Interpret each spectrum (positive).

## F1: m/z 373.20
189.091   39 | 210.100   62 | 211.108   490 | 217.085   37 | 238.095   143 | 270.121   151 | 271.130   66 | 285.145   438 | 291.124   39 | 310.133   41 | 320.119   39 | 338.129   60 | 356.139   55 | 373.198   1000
Unknown. Elutes at 3.8 min.

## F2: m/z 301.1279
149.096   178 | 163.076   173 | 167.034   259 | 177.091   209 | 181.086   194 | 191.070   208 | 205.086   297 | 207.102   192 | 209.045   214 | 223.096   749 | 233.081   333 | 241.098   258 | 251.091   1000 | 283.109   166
Small ions: 149.096 C10H13O+. Elutes at 5.8 min.

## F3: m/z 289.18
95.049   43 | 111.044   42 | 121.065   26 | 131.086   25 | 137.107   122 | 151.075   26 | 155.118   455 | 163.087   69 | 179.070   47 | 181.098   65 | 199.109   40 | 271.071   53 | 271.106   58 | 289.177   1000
Small ions: 155.118 C8H15N2O+, 137.107 C8H13N2+, 131.086 C10H11+, 121.065 C8H9O+, 111.044 C6H7O2+, 95.049 C6H7O+. Elutes at 2.6 min.

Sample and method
Source given for the study: environmental samples
Mass spectrometer: Q Exactive
Sample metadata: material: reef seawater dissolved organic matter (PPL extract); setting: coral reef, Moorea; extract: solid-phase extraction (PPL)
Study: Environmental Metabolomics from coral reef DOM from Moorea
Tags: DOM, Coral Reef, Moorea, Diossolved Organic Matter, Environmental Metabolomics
